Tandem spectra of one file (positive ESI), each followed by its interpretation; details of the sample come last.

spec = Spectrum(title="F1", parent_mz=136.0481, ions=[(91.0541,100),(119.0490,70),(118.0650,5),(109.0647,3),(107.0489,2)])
Composition C4H7N3NaO+; not identified further. Another ion of the same compound would help confirm this. Some main peaks are unassigned, so the spectrum may be mixed. Elutes at 4.5 min.

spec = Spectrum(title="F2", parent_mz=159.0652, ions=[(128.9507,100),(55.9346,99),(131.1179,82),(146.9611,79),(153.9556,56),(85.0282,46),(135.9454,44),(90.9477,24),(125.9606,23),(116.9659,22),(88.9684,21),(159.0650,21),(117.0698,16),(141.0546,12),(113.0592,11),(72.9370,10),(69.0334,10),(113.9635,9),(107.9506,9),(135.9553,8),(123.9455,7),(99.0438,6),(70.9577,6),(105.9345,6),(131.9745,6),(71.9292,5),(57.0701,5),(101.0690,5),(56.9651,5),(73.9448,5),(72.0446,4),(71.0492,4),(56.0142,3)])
Ion formula probably C7H11O4+. Another ion of the same compound would help confirm this. Some main peaks are unassigned, so the spectrum may be mixed. Elutes at 4.7 min.

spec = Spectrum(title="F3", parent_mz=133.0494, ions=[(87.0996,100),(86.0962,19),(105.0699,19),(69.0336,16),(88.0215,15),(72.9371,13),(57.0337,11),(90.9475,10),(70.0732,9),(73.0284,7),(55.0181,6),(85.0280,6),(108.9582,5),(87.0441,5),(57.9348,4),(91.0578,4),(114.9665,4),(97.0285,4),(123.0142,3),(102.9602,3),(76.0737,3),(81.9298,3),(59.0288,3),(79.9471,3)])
Precursor loses CH2O2 + H2O to 69.0336. Fragments with one fitting formula: 85.0280 C4H5O2+, 73.0284 C3H5O2+, 69.0336 C4H5O+, 57.0337 C3H5O+, 55.0181 C3H3O+. No formula scored well. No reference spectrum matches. Elutes at 4.7 min.

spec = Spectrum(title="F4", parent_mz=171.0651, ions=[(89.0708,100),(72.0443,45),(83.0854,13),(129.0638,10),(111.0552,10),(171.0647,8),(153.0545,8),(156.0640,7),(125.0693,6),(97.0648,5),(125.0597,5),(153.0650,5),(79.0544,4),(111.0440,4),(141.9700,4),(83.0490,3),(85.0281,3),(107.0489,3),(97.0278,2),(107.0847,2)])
Ion C8H11O4+, likely [M+H]+ of C8H10O4; structure open. Elutes at 5.0 min.

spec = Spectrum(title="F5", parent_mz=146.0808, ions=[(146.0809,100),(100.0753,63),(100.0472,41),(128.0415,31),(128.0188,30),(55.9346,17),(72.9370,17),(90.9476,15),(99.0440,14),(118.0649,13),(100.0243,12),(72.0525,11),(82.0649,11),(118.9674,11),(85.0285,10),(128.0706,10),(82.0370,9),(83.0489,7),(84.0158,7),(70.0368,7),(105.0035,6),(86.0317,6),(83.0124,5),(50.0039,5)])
Ion C6H12NO3+, likely [M+H]+ of C6H11NO3; structure open. Elutes at 5.0 min.

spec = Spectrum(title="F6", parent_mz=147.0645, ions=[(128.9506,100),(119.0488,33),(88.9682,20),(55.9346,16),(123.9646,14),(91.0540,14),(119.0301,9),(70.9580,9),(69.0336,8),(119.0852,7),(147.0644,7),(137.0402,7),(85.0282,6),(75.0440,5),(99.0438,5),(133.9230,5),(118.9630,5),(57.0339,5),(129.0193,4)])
Ion C6H11O4+, likely [M+H]+ of C6H10O4; structure open. Some main peaks are unassigned, so the spectrum may be mixed. Elutes at 5.0 min.

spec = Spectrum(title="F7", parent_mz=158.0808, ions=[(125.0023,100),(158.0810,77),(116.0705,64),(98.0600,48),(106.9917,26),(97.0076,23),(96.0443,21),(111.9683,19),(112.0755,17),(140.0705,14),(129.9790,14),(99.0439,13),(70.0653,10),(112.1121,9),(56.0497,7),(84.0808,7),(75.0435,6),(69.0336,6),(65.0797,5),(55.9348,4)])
Composition C7H12NO3+; not identified further. Elutes at 5.2 min.

spec = Spectrum(title="F8", parent_mz=122.0598, precursor_charge="1+", ions=[(122.0600,100,"C7H8NO+ (precursor)"),(105.0334,68,"C7H5O+ loss of NH3"),(79.0542,51,"C6H7+ loss of HNCO"),(62.9292,33),(97.0074,26),(94.0649,7,"C6H8N+ loss of CO"),(95.0600,5),(95.0492,5,"C6H7O+ loss of HCN"),(75.8942,4),(101.9646,4),(71.1004,4)])
Tentatively Benzamide, NC(=O)c1ccccc1 or a related isomer (C7H7NO, [M+H]+). Elutes at 5.4 min.
Possible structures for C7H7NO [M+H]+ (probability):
- Benzamide, NC(=O)c1ccccc1, p=34%
- 4-azatricyclo[3.3.0.02,8]oct-6-en-3-one, O=C1NC2C=CC3C1C23, p=17%
- 2-azabicyclo[2.2.2]octa-5,7-dien-3-one, O=C1NC2C=CC1C=C2, p=7%
- 5-isocyanatocyclohexa-1,3-diene, O=C=NC1C=CC=CC1, p=3%
- not listed, p=39%

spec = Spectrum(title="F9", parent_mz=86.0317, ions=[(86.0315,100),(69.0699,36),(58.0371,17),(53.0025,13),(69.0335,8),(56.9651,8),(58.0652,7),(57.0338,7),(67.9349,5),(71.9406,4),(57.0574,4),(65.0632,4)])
Composition C4H5O2+; not identified further. The selected precursor is its M+1 isotope peak. Elutes at 5.4 min.

spec = Spectrum(title="F10", parent_mz=180.0652, precursor_charge="1+", ions=[(105.0333,100,"C7H5O+ loss of C2H5NO2"),(152.0701,83,"C8H10NO2+ loss of CO"),(108.0443,56,"C6H6NO+ loss of C3H4O2"),(162.0907,23),(108.0165,15),(94.9533,14)])
[M+H]+ of C9H9NO3; probably Hippuric acid, O=C(O)CNC(=O)c1ccccc1 or a near isomer. Likely class: Benzene and substituted derivatives. Elutes at 6.0 min.
Possible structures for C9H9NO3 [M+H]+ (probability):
- Hippuric acid, O=C(O)CNC(=O)c1ccccc1, p=42%
- not listed, p=58%

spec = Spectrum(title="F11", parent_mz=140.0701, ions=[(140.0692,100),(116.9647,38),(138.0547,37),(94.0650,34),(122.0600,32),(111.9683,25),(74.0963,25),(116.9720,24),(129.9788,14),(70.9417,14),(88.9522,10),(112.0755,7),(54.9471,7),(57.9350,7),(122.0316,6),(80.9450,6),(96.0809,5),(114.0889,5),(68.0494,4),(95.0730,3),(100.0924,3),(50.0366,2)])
Composition C7H10NO2+; not identified further. Elutes at 6.2 min.

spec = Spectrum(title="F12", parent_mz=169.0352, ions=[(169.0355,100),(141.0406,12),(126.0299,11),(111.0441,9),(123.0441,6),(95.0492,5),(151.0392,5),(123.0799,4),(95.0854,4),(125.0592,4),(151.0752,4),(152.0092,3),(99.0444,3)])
[M+H]+ of C5H4N4O3, probably Uric acid, O=c1[nH]c(=O)c2[nH]c(O)nc2[nH]1. Elutes at 6.4 min.

spec = Spectrum(title="F13", parent_mz=345.1759, ions=[(230.1128,100,"C9H16N3O4+ loss of C5H9NO2"),(119.0813,55,"C4H11N2O2+"),(74.0600,38,"C3H8NO+"),(195.0757,31,"C9H11N2O3+ loss of C5H14N2O3"),(116.0706,10,"C5H10NO2+"),(212.1027,10,"C9H14N3O3+ loss of C5H11NO3"),(227.1017,10,"C10H15N2O4+ loss of C4H10N2O2"),(202.1187,7,"C8H16N3O3+ loss of C6H9NO3"),(186.0878,4,"C7H12N3O3+ loss of C7H13NO3"),(84.0443,3),(54.9036,3)])
[M+H]+ of C14H24N4O6; probably Thr-Gln-Pro, CC(O)C(N)C(=O)NC(CCC(N)=O)C(=O)N1CCCC1C(=O)O or a near isomer. Elutes at 6.4 min.
Possible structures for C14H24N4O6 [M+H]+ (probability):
- Thr-Gln-Pro, CC(O)C(N)C(=O)NC(CCC(N)=O)C(=O)N1CCCC1C(=O)O, p=72%
- not listed, p=28%

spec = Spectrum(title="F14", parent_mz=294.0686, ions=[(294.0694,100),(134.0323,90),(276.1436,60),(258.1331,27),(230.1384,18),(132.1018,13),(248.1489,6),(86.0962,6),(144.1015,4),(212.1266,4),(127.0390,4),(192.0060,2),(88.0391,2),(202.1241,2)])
Fragments with one fitting formula: 86.0962 C5H12N+. No formula scored well. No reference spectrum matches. Elutes at 6.5 min.

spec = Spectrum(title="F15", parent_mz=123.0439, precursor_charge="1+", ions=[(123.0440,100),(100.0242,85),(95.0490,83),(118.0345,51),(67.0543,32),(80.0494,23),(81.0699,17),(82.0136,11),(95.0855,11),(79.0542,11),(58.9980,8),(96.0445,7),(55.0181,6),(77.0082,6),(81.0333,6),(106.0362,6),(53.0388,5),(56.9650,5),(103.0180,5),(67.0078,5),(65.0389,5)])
Ion C7H7O2+, likely [M+H]+ of C7H6O2; structure open. Elutes at 6.6 min.

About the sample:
Sample origin: Homo sapiens
Sample: method: LC-MS/MS positive, data-dependent MS2 setting IE2; material: breast milk
Dataset: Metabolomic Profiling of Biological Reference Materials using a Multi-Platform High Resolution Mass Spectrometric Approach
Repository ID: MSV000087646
